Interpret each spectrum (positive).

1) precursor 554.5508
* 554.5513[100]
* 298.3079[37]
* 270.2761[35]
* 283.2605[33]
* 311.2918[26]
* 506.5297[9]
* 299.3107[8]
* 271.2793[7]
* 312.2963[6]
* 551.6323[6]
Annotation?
Ion formula C35H72NO3+; adduct and structure open. Retention time: 11.8 min.

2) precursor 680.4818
* 551.3292[100] C34H48O4P+
* 607.3922[81] C38H56O4P+ (loss of C4H11N)
* 495.2663[49] C30H40O4P+
* 552.3325[37]
* 608.3958[36]
* 663.4553[25] C42H64O4P+ (loss of NH3)
* 496.2695[15]
* 664.4582[12]
* 609.3984[8]
* 553.3356[8]
Identity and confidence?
Likely Tris(2,4-di-tert-butylphenyl)phosphate, CC(C)(C)c1ccc(OP(=O)(Oc2ccc(C(C)(C)C)cc2C(C)(C)C)Oc2ccc(C(C)(C)C)cc2C(C)(C)C)c(C(C)(C)C)c1 (C42H63O4P, [M+NH4]+). Likely class: Organic phosphoric acids and derivatives. (p = 0.80). Retention time: 12.0 min.
Ranked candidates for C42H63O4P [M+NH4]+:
  0.80 Tris(2,4-di-tert-butylphenyl)phosphate, CC(C)(C)c1ccc(OP(=O)(Oc2ccc(C(C)(C)C)cc2C(C)(C)C)Oc2ccc(C(C)(C)C)cc2C(C)(C)C)c(C(C)(C)C)c1
  0.20 other

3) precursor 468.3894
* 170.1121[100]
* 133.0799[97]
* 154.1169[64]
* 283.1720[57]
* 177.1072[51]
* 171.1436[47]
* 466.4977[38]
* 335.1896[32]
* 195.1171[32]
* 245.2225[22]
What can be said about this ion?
Tentative composition C24H54NO7+. A better scan would help confirm this. Much of the strong signal is not assigned to this ion. Retention time: 10.4 min.

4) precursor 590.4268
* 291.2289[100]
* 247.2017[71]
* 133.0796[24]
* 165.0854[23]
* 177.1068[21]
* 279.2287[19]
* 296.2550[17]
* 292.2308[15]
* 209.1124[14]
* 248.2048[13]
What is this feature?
Ion formula C31H60NO9+; adduct and structure open. A better scan would help confirm this. Much of the strong signal is not assigned to this ion. Retention time: 10.0 min.

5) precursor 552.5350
* 506.5300[100] C34H68NO+ (loss of CH2O2)
* 507.5331[35]
* 268.2968[33]
* 550.6292[11]
* 508.5365[7]
* 269.3004[6]
What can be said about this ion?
Ion C35H70NO3+, likely [M+H]+ of C35H69NO3; structure open. (p = 0.79). Retention time: 13.2 min.

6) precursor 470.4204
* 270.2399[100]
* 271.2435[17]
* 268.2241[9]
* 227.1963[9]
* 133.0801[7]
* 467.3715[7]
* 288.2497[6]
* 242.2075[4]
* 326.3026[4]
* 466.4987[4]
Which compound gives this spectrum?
Ion formula C28H56NO4+; adduct and structure open. A better scan would help confirm this. Much of the strong signal is not assigned to this ion. Retention time: 13.2 min.

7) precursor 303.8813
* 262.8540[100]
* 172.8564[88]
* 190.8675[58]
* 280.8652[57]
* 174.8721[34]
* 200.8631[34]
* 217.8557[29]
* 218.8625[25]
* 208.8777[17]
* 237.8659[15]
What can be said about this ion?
Likely inorganic or metal-containing ion. (p = 0.80). Retention time: 14.4 min.

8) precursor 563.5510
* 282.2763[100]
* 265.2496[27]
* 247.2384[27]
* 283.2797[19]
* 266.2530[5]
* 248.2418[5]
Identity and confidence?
Ion formula C36H71N2O2+; adduct and structure open. Much of the strong signal is not assigned to this ion. Retention time: 11.4 min.

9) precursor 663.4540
* 495.2662[100] C30H40O4P+
* 551.3292[86] C34H48O4P+
* 552.3329[33]
* 607.3925[30] C38H56O4P+ (loss of C4H8)
* 496.2698[30]
* 220.1264[27]
* 439.2028[14] C26H32O4P+
* 318.2381[13]
* 608.3953[13]
* 222.1056[11]
Annotation?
Likely Tris(2,4-di-tert-butylphenyl)phosphate, CC(C)(C)c1ccc(OP(=O)(Oc2ccc(C(C)(C)C)cc2C(C)(C)C)Oc2ccc(C(C)(C)C)cc2C(C)(C)C)c(C(C)(C)C)c1 (C42H63O4P, [M+H]+). Likely class: Organic phosphoric acids and derivatives. (p = 0.81). Retention time: 11.7 min.
Ranked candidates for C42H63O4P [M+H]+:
  0.81 Tris(2,4-di-tert-butylphenyl)phosphate, CC(C)(C)c1ccc(OP(=O)(Oc2ccc(C(C)(C)C)cc2C(C)(C)C)Oc2ccc(C(C)(C)C)cc2C(C)(C)C)c(C(C)(C)C)c1
  0.19 other

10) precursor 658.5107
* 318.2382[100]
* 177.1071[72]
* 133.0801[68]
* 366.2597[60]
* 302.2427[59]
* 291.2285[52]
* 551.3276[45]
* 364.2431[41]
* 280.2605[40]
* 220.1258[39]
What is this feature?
Tentative composition C33H72NO11+. The call may need more than this one scan. Much of the strong signal is not assigned to this ion. Retention time: 10.7 min.

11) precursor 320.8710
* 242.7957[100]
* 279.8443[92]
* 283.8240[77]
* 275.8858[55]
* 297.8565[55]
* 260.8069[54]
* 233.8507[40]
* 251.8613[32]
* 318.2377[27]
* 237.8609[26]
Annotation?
Likely inorganic or metal-containing ion. (p = 0.80). Retention time: 14.6 min.

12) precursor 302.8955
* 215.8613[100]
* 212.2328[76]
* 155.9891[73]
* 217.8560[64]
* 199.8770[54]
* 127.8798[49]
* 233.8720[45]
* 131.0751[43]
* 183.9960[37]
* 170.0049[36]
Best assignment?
Likely inorganic or metal-containing ion. (p = 0.65). Retention time: 14.2 min.

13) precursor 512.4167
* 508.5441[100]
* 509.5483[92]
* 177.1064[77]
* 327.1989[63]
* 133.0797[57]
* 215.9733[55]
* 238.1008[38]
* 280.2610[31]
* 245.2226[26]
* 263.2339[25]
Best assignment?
Tentative composition C26H58NO8+. A better scan would help confirm this. Much of the strong signal is not assigned to this ion. Retention time: 9.8 min.

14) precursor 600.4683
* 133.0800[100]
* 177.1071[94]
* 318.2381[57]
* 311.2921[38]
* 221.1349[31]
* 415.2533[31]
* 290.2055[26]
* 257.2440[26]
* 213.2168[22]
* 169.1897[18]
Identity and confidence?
Tentative composition C30H66NO10+. Much of the strong signal is not assigned to this ion. Retention time: 10.3 min.

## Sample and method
Sample origin: Aspergillus nidulans
MS platform: impact II
Sample: strain: FGSC A4; method: Bruker impact II; medium: EG:JM
Data set: Aspergillus nidulans FGSC A4 in different media
